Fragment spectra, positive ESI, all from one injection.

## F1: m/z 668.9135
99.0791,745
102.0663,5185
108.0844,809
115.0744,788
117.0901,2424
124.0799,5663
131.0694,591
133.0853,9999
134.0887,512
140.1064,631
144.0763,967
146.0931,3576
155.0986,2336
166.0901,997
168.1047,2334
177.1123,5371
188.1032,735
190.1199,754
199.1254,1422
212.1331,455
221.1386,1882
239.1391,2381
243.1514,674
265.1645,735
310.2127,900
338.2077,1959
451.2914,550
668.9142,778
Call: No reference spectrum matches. No confident formula. By mass alone: 140.1064 C8H14NO+, 133.0853 C6H13O3+, 131.0694 C6H11O3+, 117.0901 C6H13O2+, 115.0744 C6H11O2+. tR 10.9 min.

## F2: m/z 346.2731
95.0855,490 = C7H11+
97.0629,922
97.0982,902
100.1115,1863 = C6H14N+
105.0688,9999 = C8H9+
109.0995,1157 = C8H13+
111.1167,647 = C8H15+
122.0966,2412
123.1151,1098 = C9H15+
133.0597,823
135.1188,549
140.1068,608
148.0764,1882
155.0701,1510
157.0673,451
164.0496,471
169.1351,529
171.1472,549
179.1407,490 = C12H19O+
189.1262,588 = C13H17O+
204.1378,647
211.2035,686 = C14H27O+
220.2125,412
255.1325,568
266.1331,686
281.1738,451
285.1530,549
318.1438,431
Call: Ion formula probably C22H36NO2+. tR 11.2 min.

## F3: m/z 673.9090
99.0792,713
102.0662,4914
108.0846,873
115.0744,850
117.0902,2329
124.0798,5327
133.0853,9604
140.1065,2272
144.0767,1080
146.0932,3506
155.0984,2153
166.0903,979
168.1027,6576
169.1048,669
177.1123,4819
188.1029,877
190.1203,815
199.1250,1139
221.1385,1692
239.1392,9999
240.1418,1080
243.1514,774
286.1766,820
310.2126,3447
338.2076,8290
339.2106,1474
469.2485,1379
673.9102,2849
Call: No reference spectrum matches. No confident formula. By mass alone: 140.1065 C8H14NO+, 133.0853 C6H13O3+, 117.0902 C6H13O2+, 115.0744 C6H11O2+. tR 10.8 min.

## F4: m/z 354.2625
95.0840,9423 = C7H11+
96.0868,309
97.1003,1510 = C7H13+
98.0225,3493 = C4H4NO2+
99.0064,4004 = C4H3O3+
99.1152,712 = C7H15+
102.0911,949 = C5H12NO+
109.1005,4650 = C8H13+
111.1155,985 = C8H15+
116.0329,3069 = C4H6NO3+
116.1068,748 = C6H14NO+
123.1164,1883 = C9H15+
124.1185,316
137.1304,1193 = C10H17+
165.1615,309
239.2384,2113
256.2629,9999
257.2674,1970
354.2602,366 = C20H36NO4+ precursor
Call: C20H36NO4+; most likely C20H35NO4 as [M+H]+. No structure assigned. tR 11.3 min.
Possible structures for C20H35NO4 [M+H]+ (probability): CCCCCCCCCCCCCCCC(=O)NC(=O)C=CC(=O)O (in silico): 17%; (2,5-dihydroxy-1H-pyrrol-3-yl) hexadecanoate, CCCCCCCCCCCCCCCC(=O)Oc1cc(O)[nH]c1O: 5%; other: 78%

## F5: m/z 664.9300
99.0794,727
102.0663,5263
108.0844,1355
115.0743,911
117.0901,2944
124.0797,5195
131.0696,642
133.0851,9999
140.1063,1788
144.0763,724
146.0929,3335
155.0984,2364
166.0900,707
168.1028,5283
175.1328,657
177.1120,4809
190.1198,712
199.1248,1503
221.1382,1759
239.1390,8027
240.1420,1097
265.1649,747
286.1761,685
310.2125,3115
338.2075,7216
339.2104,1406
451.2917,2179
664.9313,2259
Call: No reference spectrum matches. No confident formula. By mass alone: 140.1063 C8H14NO+, 133.0851 C6H13O3+, 131.0696 C6H11O3+, 117.0901 C6H13O2+. tR 11.7 min.

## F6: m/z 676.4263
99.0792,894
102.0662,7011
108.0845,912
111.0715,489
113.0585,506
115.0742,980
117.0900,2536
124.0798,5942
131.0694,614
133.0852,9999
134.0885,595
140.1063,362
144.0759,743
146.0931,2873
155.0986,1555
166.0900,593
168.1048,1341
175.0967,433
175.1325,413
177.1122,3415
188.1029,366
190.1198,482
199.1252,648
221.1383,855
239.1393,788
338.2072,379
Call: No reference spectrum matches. No confident formula. By mass alone: 133.0852 C6H13O3+, 131.0694 C6H11O3+, 117.0900 C6H13O2+. tR 11.7 min.

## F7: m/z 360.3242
105.0686,9999 = C8H9+
106.0720,853
122.0955,2649 = C8H12N+
123.0996,303
360.3260,2195 = C24H42NO+ precursor
Call: [M+H]+ of C24H41NO; probably C16 0 N-Acyl 2-phenylethylamine, CCCCCCCCCCCCCCCC(=O)NCCc1ccccc1 or a near isomer. Likely class: Fatty Acyls. tR 13.9 min.
Possible structures for C24H41NO [M+H]+ (probability): C16 0 N-Acyl 2-phenylethylamine, CCCCCCCCCCCCCCCC(=O)NCCc1ccccc1: 80%; other: 20%

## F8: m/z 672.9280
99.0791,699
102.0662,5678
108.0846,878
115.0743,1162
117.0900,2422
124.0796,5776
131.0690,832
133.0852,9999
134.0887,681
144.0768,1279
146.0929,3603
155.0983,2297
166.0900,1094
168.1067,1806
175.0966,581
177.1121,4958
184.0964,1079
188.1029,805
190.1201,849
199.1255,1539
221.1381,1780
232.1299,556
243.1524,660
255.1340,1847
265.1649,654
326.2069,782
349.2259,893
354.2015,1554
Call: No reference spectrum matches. No confident formula. By mass alone: 133.0852 C6H13O3+, 117.0900 C6H13O2+. tR 10.4 min.

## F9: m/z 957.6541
99.0794,420 = C6H11O+
102.0663,695
115.0746,746 = C6H11O2+
117.0899,1587 = C6H13O2+
124.0799,1023
131.0691,331
133.0600,1000 = C4H9N2O3+
133.0851,3552
144.0762,1011
146.0927,691 = C8H13NNa+
155.0972,320
166.0903,791
168.1071,381
177.1126,1327
188.1030,668 = C10H15NNaO+
199.1254,367
221.1387,622
232.1284,359
340.2495,737
357.2725,638
490.3245,9999
491.3276,2851
492.3300,458
Call: C50H90N6NaO10+; most likely C25H45N3O5 as [2M+Na]+. No structure assigned. Another ion of the same compound would help confirm this. tR 10.5 min.

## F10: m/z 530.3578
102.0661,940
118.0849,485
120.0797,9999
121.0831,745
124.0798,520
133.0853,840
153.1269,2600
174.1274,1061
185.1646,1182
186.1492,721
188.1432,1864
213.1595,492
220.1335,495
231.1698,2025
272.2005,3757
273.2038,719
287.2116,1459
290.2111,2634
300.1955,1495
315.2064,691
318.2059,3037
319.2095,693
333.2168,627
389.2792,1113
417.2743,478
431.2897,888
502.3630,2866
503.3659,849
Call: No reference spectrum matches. No confident formula. Mass differences fit CO to 502.3630. By mass alone: 153.1269 C10H17O+, 133.0853 C6H13O3+, 120.0797 C8H10N+. tR 11.1 min.

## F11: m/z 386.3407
95.0837,366
105.0686,9999 = C8H9+
106.0720,723
122.0954,3645 = C8H12N+
386.3423,2671 = C26H44NO+ precursor
Call: Tentatively the lipid FA 18:1 amide of phenethylamine (C26H43NO, [M+H]+). tR 14.1 min.

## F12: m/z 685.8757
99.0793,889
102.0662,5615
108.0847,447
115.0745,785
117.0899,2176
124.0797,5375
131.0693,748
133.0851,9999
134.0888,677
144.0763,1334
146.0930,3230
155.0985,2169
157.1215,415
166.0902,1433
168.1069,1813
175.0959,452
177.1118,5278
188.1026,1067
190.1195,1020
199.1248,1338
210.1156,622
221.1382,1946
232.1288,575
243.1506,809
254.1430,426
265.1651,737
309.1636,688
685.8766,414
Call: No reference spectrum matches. No confident formula. By mass alone: 133.0851 C6H13O3+, 131.0693 C6H11O3+, 115.0745 C6H11O2+. tR 10.2 min.

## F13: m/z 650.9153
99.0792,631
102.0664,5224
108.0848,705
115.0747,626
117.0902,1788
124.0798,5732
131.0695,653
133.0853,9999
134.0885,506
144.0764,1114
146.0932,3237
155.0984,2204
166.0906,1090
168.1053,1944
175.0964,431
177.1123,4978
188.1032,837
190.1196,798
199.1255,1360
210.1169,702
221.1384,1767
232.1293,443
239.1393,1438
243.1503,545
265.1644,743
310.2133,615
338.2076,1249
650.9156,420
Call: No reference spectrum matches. No confident formula. By mass alone: 133.0853 C6H13O3+, 131.0695 C6H11O3+, 117.0902 C6H13O2+, 115.0747 C6H11O2+. tR 10.6 min.

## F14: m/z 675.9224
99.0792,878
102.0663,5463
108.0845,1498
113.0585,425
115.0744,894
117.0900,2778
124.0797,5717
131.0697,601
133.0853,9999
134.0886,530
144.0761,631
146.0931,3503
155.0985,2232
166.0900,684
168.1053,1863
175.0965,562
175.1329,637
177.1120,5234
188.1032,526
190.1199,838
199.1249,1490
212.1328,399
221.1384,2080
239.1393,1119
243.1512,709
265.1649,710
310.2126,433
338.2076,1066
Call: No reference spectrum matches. No confident formula. By mass alone: 133.0853 C6H13O3+, 131.0697 C6H11O3+, 115.0744 C6H11O2+. tR 11.6 min.

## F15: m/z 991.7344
99.0791,1760 = C6H11O+
102.0663,2800
113.0585,768 = C6H9O2+
115.0740,1344 = C6H11O2+
117.0901,4621 = C6H13O2+
124.0798,2461
131.0696,835 = C6H11O3+
133.0603,2495 = C4H9N2O3+
133.0852,9999
144.0762,1747
146.0929,1590
155.0985,829
166.0900,1365
175.1327,875
177.1124,4099
188.1029,1285
221.1382,1195
231.1702,1894 = C14H21N3+•
238.2159,828
266.2115,792
284.2218,1150 = C19H28N2+•
354.2638,2059
371.2901,1717
397.3060,1459
468.3796,3051 = C31H50NO2+
469.3815,872
496.3742,6811 = C32H50NO3+
497.3771,1822
Call: Tentatively Xefoampeptide B, CCCCCCCC1CC(=O)NC(CC(C)C)C(=O)NC(CC(C)C)C(=O)NC(C(C)C)C(=O)O1 or a related isomer (C27H49N3O5, [2M+H]+). Another ion of the same compound would help confirm this. tR 11.3 min.

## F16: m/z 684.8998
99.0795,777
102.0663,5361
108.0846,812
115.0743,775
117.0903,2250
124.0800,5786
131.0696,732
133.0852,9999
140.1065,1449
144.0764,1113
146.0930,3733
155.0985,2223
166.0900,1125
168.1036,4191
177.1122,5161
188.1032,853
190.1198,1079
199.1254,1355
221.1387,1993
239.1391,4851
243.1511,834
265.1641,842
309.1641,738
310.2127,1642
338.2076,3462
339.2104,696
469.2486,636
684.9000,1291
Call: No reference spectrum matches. No confident formula. By mass alone: 140.1065 C8H14NO+, 133.0852 C6H13O3+, 131.0696 C6H11O3+, 117.0903 C6H13O2+, 115.0743 C6H11O2+. tR 10.7 min.

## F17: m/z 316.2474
95.0848,2744 = C7H11+
97.1004,3147 = C7H13+
98.1088,576
100.1096,1612
101.0017,557
105.0689,9999 = C8H9+
106.0731,729
107.0853,1996 = C8H11+
109.0999,1689 = C8H13+
111.0801,1036 = C7H11O+
111.1239,806
112.1168,729
113.0681,576
121.0999,2284 = C9H13+
122.0930,825
125.1320,806 = C9H17+
135.1149,1632 = C10H15+
139.1096,1094 = C9H15O+
143.9420,614
148.0758,1842
149.1319,902 = C11H17+
150.0669,595
150.1369,979
187.0879,1132
191.0396,691
202.9986,557
205.1961,1017
223.2073,614
Call: Ion formula probably C17H34NO4+. tR 10.2 min.

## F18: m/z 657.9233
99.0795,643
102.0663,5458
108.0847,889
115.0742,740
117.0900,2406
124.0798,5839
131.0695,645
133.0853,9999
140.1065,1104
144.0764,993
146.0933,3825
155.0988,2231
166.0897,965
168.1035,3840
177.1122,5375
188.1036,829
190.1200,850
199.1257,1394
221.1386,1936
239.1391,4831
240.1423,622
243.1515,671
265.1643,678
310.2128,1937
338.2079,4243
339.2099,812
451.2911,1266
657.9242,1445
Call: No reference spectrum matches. No confident formula. By mass alone: 140.1065 C8H14NO+, 133.0853 C6H13O3+, 131.0695 C6H11O3+, 117.0900 C6H13O2+. tR 10.8 min.

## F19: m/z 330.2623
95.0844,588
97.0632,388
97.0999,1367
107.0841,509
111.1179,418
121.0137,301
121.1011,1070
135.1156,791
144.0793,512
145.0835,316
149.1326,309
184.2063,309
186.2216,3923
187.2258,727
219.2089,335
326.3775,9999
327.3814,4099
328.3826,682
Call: Ion formula probably C18H36NO4+. Much of the strong signal is not assigned to this ion. tR 11.0 min.

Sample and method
Source: Photorhabdus or Xenorhabdus
Instrument: impact
Preparation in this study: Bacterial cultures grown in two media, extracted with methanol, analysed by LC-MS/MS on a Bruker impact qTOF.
Extract: methanol
Material: bacterial culture extract
Method: Bruker impact qTOF LC-MS/MS
Data set: PhotoXeno Thai screen
